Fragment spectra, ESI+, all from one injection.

MsmsSpectrum(Spectrum=1, PrecMz=183.1486, mass=[72.0805, 73.0821, 93.0713, 95.0828, 97.0653, 97.9665, 98.9840, 102.0898, 109.0618, 113.0346, 113.9618, 123.0791, 130.0696, 167.0626], intensity=[999, 58, 50, 89, 54, 109, 59, 46, 57, 42, 88, 306, 52, 87], assignment=["C4H10N+", "", "", "", "C6H9O+", "", "", "C5H12NO+", "", "", "", "", "", ""])
Assignment: The ion is C10H19N2O+. A better scan would help confirm this. Estimated probability 0.95. Elutes at 3.2 min.

MsmsSpectrum(Spectrum=2, PrecMz=311.1453, mass=[123.0800, 145.0637, 175.0751, 176.0784, 203.1069, 219.0648, 220.0681, 233.0781, 247.0949, 275.0923, 293.1024], intensity=[47, 166, 999, 131, 68, 639, 126, 50, 102, 93, 46], assignment=["", "C10H9O+", "C11H11O2+", "", "C13H15O2+", "", "", "", "", "", ""])
Assignment: Tentative composition C14H24NaO6+. The call may need more than this one scan. Estimated probability 0.60. Elutes at 3.5 min.

MsmsSpectrum(Spectrum=3, PrecMz=376.2593, mass=[125.0703, 126.0535, 208.1439, 209.1281, 210.1293, 218.1281, 219.1137, 275.1751, 276.1792, 292.2019, 293.1874, 294.1900, 302.1865, 303.1902, 358.2502, 376.2596], intensity=[24, 21, 52, 171, 24, 70, 19, 97, 20, 272, 166, 27, 293, 57, 28, 999], assignment=["C6H9N2O+", "C6H8NO2+", "C11H18N3O+", "C11H17N2O2+", "", "C12H16N3O+", "", "C16H23N2O2+ (piece *c1cc(NC(=O)C(C)(C)C)cc(NC(=O)C(C)(C)C)c1)", "", "", "", "", "", "", "", "C21H34N3O3+ (precursor)"])
Assignment: Likely CC(C)(C)C(=O)Nc1cc(NC(=O)C(C)(C)C)cc(NC(=O)C(C)(C)C)c1 (C21H33N3O3, [M+H]+). Likely class: Benzene and substituted derivatives. Estimated probability 0.71. Elutes at 4.4 min.
Structure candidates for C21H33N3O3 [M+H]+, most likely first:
CC(C)(C)C(=O)Nc1cc(NC(=O)C(C)(C)C)cc(NC(=O)C(C)(C)C)c1: 71%
other: 29%

MsmsSpectrum(Spectrum=4, PrecMz=388.1627, mass=[97.0615, 99.0431, 105.0347, 109.0647, 120.0813, 123.0816, 136.0767, 137.0556, 139.0734, 139.1087, 149.0216, 151.0724, 158.0618, 159.0861, 166.0861, 167.1080, 172.9891, 179.1082, 181.0847, 183.0636, 225.1290, 231.0909, 239.1263, 251.0871, 255.1116, 320.0975, 366.1864, 388.1625], intensity=[98, 77, 49, 137, 90, 70, 68, 46, 95, 52, 135, 46, 59, 52, 66, 55, 50, 50, 61, 70, 46, 46, 52, 46, 76, 46, 55, 999], assignment=["C4H10NaO+", "C5H7O2+", "", "C7H9O+", "", "", "", "", "C6H9N3O+•", "C7H16NaO+", "", "C7H12NaO2+", "", "", "C9H12NO2+", "", "", "", "", "", "", "C16H11N2+", "", "", "", "C16H15N3NaO3+", "", "C21H23N3NaO3+ (precursor)"])
Assignment: [M+Na]+ of C21H23N3O3; probably Brevianamide A, CC1(C)C2CC34CCCN3C(=O)C2(CC12Nc1ccccc1C2=O)N=C4O or a near isomer. This ion alone may not settle the call. Estimated probability 0.72. Elutes at 3.4 min.

MsmsSpectrum(Spectrum=5, PrecMz=485.2196, mass=[95.0850, 105.0705, 122.0974, 123.0409, 123.0803, 137.0575, 137.0950, 151.0752, 163.0751, 171.0777, 179.0658, 181.0815, 184.1100, 209.0781, 221.1161, 223.0947, 225.1067, 235.1294, 237.1095, 239.0921, 283.1204, 295.1528, 297.1318, 353.1411, 357.1347, 358.1382, 399.1449, 400.1475], intensity=[110, 66, 60, 132, 121, 70, 80, 64, 67, 109, 58, 78, 60, 69, 71, 84, 64, 62, 67, 67, 65, 80, 74, 123, 999, 171, 243, 103], assignment=["C7H11+", "", "", "", "", "", "C9H13O+", "C9H11O2+", "C10H11O2+", "C10H9N3+•", "", "", "C13H14N+", "", "C13H17O3+", "C12H15O4+", "", "", "", "C13H11N4O+", "C20H15N2+", "C17H19N4O+", "C16H17N4O2+", "C24H19NO2+•", "", "", "", ""])
Assignment: Ion C28H29N4O4+, likely [M+H]+ of C28H28N4O4; structure open. Likely class: Indoles and derivatives. A better scan would help confirm this. Estimated probability 0.86. Elutes at 4.4 min.
Structure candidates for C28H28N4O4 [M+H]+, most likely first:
5-N-Acetyl-15b-hydroxyardeemin, C=CC(C)(C)C12CC3(O)c4nc5ccccc5c(=O)n4C(C)C(=O)N3C1N(C(C)=O)c1ccccc12: 39%
5-N-acetyl-16alpha-hydroxyardeemin, C=CC(C)(C)C12c3ccccc3N(C(C)=O)C1N1C(=O)C(C)n3c(nc4ccccc4c3=O)C1C2O: 11%
other: 50%

MsmsSpectrum(Spectrum=6, PrecMz=343.1149, mass=[91.0565, 95.0474, 97.0666, 99.0441, 105.0700, 107.0823, 109.0642, 111.0772, 123.0459, 123.0784, 124.0802, 133.0991, 135.1157, 137.0956, 139.0733, 149.0976, 159.1157, 173.0986, 182.1149, 187.1113, 199.0341, 207.0633, 209.0795, 229.0468, 245.1926, 251.1223, 301.1104, 343.1161], intensity=[40, 56, 91, 116, 40, 43, 103, 128, 52, 104, 54, 58, 98, 63, 42, 81, 47, 60, 86, 40, 57, 56, 43, 277, 45, 43, 57, 999], assignment=["", "", "", "C5H7O2+", "C8H9+", "", "C7H9O+", "C5H12NaO+", "", "", "", "", "C10H15+", "C9H13O+", "C6H12NaO2+", "", "C12H15+", "", "", "C13H15O+", "", "C11H11O4+", "C11H13O4+", "", "", "", "", "C17H20NaO6+ (precursor)"])
Assignment: Tentative composition C17H20NaO6+. Estimated probability 0.84. Elutes at 4.0 min.
Structure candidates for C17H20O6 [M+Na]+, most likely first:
mycophenolic acid, COc1c(C)c2c(c(O)c1CC=C(C)CCC(=O)O)C(=O)OC2: 10%
COc1c(C)c2c(c(O)c1CC=C(C)CCC(=O)O)CC(=O)O2: 6%
COc1c(C)c2c(c(O)c1CC=CCC(C)C(=O)O)C(=O)OC2: 6%
COc1c(C)c2c(c(O)c1CC=C(C)CCC(=O)O)C(=O)CO2: 5%
COc1c(C)c2c(c(O)c1CCC=CCCC(=O)O)C(=O)OC2: 4%
other: 69%

MsmsSpectrum(Spectrum=7, PrecMz=393.2858, mass=[209.1290, 292.2014, 293.1873, 302.1868, 376.2595, 377.2630], intensity=[42, 82, 64, 121, 999, 218], assignment=["", "C16H26N3O2+", "", "C19H26O3+•", "C21H34N3O3+", ""])
Assignment: Tentatively CC(C)(C)C(=O)Nc1cc(NC(=O)C(C)(C)C)cc(NC(=O)C(C)(C)C)c1 (C21H33N3O3, [M+NH4]+). Likely class: Benzene and substituted derivatives. Estimated probability 0.67. Elutes at 4.4 min.
Structure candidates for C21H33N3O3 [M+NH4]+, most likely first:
CC(C)(C)C(=O)Nc1cc(NC(=O)C(C)(C)C)cc(NC(=O)C(C)(C)C)c1: 67%
N-[3,5-bis(2-methylbutanoylamino)phenyl]-2-methylbutanamide, CCC(C)C(=O)Nc1cc(NC(=O)C(C)CC)cc(NC(=O)C(C)CC)c1: 5%
other: 28%

MsmsSpectrum(Spectrum=8, PrecMz=290.2690, mass=[88.0763, 118.0855, 122.0801, 123.0796, 242.2475, 243.2510, 290.2686], intensity=[156, 65, 49, 105, 999, 140, 356], assignment=["C4H10NO+", "C5H12NO2+", "C4H12NO3+", "", "C15H32NO+", "", "C16H36NO3+ (precursor)"])
Assignment: Ion C16H36NO3+, likely [M+H]+ of C16H35NO3; structure open. Likely class: Organonitrogen compounds. Estimated probability 0.79. Elutes at 4.1 min.
Structure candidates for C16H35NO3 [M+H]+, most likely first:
N,N-bis(2-hydroxyethyl)dodecan-1-amine oxide, CCCCCCCCCCCC[N+]([O-])(CCO)CCO: 46%
other: 54%

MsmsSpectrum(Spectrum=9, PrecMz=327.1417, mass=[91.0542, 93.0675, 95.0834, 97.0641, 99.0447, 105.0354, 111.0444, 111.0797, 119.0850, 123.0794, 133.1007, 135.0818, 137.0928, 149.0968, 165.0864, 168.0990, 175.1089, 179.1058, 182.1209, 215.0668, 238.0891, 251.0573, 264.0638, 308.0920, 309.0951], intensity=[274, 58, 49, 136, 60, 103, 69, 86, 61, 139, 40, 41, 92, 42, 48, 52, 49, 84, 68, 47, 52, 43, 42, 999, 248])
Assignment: Low-mass fragments fit 119.0850 C9H11+, 111.0444 C6H7O2+, 91.0542 C7H7+. Possible markers: 91.0542 (benzyl or tropylium). Elutes at 3.8 min.

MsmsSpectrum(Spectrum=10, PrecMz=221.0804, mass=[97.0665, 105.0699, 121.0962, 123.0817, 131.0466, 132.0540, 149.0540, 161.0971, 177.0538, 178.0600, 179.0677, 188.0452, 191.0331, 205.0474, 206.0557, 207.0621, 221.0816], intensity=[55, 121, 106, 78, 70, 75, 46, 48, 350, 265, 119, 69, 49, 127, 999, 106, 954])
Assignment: Candidate ion formulas, none certain: C12H13O4+ (score 0.96, explains 48%). Assuming C12H13O4+: fragment formulas: 205.0474 C11H9O4+, 191.0331 C10H7O4+, 177.0538 C10H9O3+, 105.0699 C8H9+. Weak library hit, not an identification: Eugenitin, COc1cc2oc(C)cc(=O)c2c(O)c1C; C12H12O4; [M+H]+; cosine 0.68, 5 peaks. Elutes at 4.4 min.

MsmsSpectrum(Spectrum=11, PrecMz=387.1939, mass=[123.0802, 148.0373, 175.0150, 176.0177, 193.0242, 227.0455, 231.0789, 275.0675, 331.1309, 332.1332, 340.1341, 368.1312], intensity=[44, 64, 999, 89, 67, 82, 112, 166, 572, 100, 116, 60], assignment=["", "", "C6H8O4P+", "", "C6H10O5P+", "C10H12O4P+", "", "C11H16O6P+", "C15H24O6P+", "", "", ""])
Assignment: Tentative composition C19H32O6P+. Estimated probability 0.66. Elutes at 4.5 min.
Structure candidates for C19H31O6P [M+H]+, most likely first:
CC(C)(C)c1ccc(OP2(=O)OCC(CO)(CO)CO2)c(C(C)(C)C)c1 (in silico): 18%
other: 82%

MsmsSpectrum(Spectrum=12, PrecMz=549.3399, mass=[97.0639, 99.0434, 123.0804, 169.0876, 208.1417, 219.1343, 237.1073, 280.1204, 291.1936, 303.1914, 375.2473, 459.3115, 469.3292, 487.3396, 488.3443, 489.3510, 501.3209, 547.2861, 547.3536, 549.3428], intensity=[70, 65, 124, 66, 136, 45, 71, 42, 89, 128, 45, 51, 75, 999, 291, 60, 77, 42, 41, 455], assignment=["C6H9O+", "C5H7O2+", "", "", "", "C12H20NaO2+", "C11H18NaO4+", "", "", "C17H28NaO3+", "C21H36NaO4+", "C28H43O5+", "C28H46NaO4+", "C28H48NaO5+", "", "", "", "", "", "C29H50NaO8+ (precursor)"])
Assignment: Tentative composition C29H50NaO8+. A better scan would help confirm this. Estimated probability 0.79. Elutes at 4.3 min.

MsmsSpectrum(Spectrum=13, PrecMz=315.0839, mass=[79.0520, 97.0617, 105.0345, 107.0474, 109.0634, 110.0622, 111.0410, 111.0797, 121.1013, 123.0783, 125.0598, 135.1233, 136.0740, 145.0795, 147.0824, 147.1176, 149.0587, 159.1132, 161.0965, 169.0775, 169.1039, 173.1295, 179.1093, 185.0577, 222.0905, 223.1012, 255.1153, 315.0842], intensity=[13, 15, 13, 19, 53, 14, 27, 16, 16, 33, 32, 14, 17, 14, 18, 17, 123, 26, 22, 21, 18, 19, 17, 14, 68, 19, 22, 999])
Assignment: Tentative composition C15H16NaO6+. Elutes at 3.5 min.

MsmsSpectrum(Spectrum=14, PrecMz=739.4255, mass=[85.0291, 129.0536, 137.0580, 147.0650, 179.0673, 181.0820, 207.0654, 209.0796, 253.1952, 254.1972, 271.2054, 295.1545, 303.1219, 343.1164, 416.1977, 417.2084, 419.2000, 420.2069, 421.1765, 421.2205, 422.2199, 423.1958, 423.2343, 579.3183, 593.3676, 721.4240, 722.4191, 739.4301], intensity=[221, 300, 163, 354, 164, 142, 158, 139, 999, 205, 313, 142, 264, 506, 254, 260, 466, 210, 185, 522, 199, 269, 293, 325, 186, 447, 160, 210], assignment=["", "C6H9O3+", "", "C6H11O4+", "", "", "C11H11O4+", "C11H13O4+", "C19H25+", "", "C19H27O+", "C16H23O5+", "C17H19O5+", "C19H19O6+", "", "C20H33O9+", "", "", "", "C23H33O7+", "", "", "C23H35O7+", "", "C33H53O9+", "", "C39H62O12+•", "C39H63O13+ (precursor)"])
Assignment: Tentative composition C39H63O13+. Likely class: Steroids and steroid derivatives. Estimated probability 0.84. Elutes at 3.9 min.
Structure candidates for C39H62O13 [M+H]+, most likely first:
CC1OC(OC2C(OC3CCC4(C)C(=CCC5C4CCC4(C)C5CC5OC6(CCC(C)(CO)O6)C(C)C54)C3)OC(CO)C(O)C2O)C(O)C(O)C1O: 7%
CC1OC(OC2C(OC3CCC4(C)C(=CCC5C4CCC4(C)C5CC5OC6(CCC(CO)CO6)C(C)C54)C3)OC(CO)C(O)C2O)C(O)C(O)C1O: 7%
other: 86%

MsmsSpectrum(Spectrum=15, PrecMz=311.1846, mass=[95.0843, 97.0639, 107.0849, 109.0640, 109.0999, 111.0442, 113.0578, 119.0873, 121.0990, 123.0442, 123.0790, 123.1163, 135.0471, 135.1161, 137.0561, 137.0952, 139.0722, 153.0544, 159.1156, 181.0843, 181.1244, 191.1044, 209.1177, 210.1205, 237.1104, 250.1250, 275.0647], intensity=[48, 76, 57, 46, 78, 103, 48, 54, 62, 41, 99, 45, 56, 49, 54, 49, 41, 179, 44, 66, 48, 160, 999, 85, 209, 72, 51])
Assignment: Ion C17H27O5+, likely [M+H]+ of C17H26O5; structure open. Elutes at 4.3 min.

MsmsSpectrum(Spectrum=16, PrecMz=275.1272, mass=[85.0648, 88.0744, 91.0543, 103.0539, 106.0835, 107.0858, 109.0614, 113.0588, 121.1011, 123.0796, 125.0594, 130.0650, 149.1334, 159.0437, 159.1145, 160.0467, 175.0795, 177.0547, 178.0600, 189.0884, 203.0834, 207.0656, 208.0677, 219.0507, 230.2452, 233.0799, 256.2631, 257.2696], intensity=[82, 158, 174, 84, 47, 47, 63, 47, 65, 161, 57, 42, 45, 999, 44, 89, 64, 445, 57, 46, 98, 844, 160, 50, 142, 43, 173, 47], assignment=["C5H9O+", "", "C7H7+", "C8H7+", "", "C8H11+", "", "C6H9O2+", "C9H13+", "", "C7H9O2+", "", "", "C10H7O2+", "", "", "", "C10H9O3+", "", "", "C16H11+", "C11H11O4+", "", "", "", "C13H13O4+", "", ""])
Assignment: Ion C16H19O4+, likely [M+H]+ of C16H18O4; structure open. Estimated probability 0.82. Elutes at 4.1 min.
Structure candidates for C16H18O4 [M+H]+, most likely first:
C=CC(C)=CCc1c(O)c2c(c(C)c1OC)COC2=O: 19%
other: 81%

MsmsSpectrum(Spectrum=17, PrecMz=338.1594, mass=[121.1000, 123.0786, 124.0799, 159.0438, 177.0507, 195.0632, 196.0653, 207.0649, 208.0656, 209.0750], intensity=[43, 65, 47, 140, 111, 51, 41, 999, 145, 93], assignment=["C9H13+", "", "", "C10H7O2+", "", "C10H11O4+", "", "C11H11O4+", "", ""])
Assignment: Tentatively mycophenolic acid, COc1c(C)c2c(c(O)c1CC=C(C)CCC(=O)O)C(=O)OC2 (C17H20O6, [M+NH4]+). Likely class: Isocoumarans. Estimated probability 0.53. Elutes at 4.0 min.
Structure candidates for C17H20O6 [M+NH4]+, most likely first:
mycophenolic acid, COc1c(C)c2c(c(O)c1CC=C(C)CCC(=O)O)C(=O)OC2: 53%
COc1c(C)c2c(c(O)c1CCC1(C)CCC(=O)O1)C(=O)OC2: 11%
COc1c(CC=C(C)CCC(=O)O)cc2c(c1C)C(O)OC2=O: 8%
COc1c(C)c2c(c3c1CCC(C)(CCC(=O)O)O3)C(=O)OC2: 8%
COc1c(C)c2c(c(O)c1CC=C(C)CCC(=O)O)C(=O)CO2: 6%
other: 14%

MsmsSpectrum(Spectrum=18, PrecMz=413.1787, mass=[105.0327, 123.0398, 123.0795, 151.0381, 152.0406, 209.0774, 223.0921, 251.0877], intensity=[108, 78, 79, 999, 74, 143, 87, 56], assignment=["C7H5O+", "", "", "C8H7O3+", "", "", "", ""])
Assignment: Tentative composition C20H29O9+. A better scan would help confirm this. Estimated probability 0.67. Elutes at 3.7 min.

MsmsSpectrum(Spectrum=19, PrecMz=731.3550, mass=[235.1436, 310.1915, 321.1598, 322.1627, 338.1865, 339.1901, 348.1707, 366.1813, 367.1841], intensity=[160, 45, 200, 46, 202, 45, 98, 999, 218], assignment=["C13H19N2O2+", "", "C20H21N2O2+", "", "", "", "", "", ""])
Assignment: Tentative composition C42H47N6O6+. Estimated probability 0.83. Elutes at 3.4 min.

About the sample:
Species: Trichosporiella cerebriformis
Acquired on: impact HD
Preparation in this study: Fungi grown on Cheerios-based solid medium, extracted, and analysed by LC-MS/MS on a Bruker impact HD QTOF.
Study design: Diverse fungal isolates were grown on a Cheerios-based medium and their extracts profiled by LC-MS/MS for GNPS molecular networking. Runs include fungal samples, medium controls, blanks and pooled QC.
Medium: Cheerios-based medium
Material: fungal culture extract
Data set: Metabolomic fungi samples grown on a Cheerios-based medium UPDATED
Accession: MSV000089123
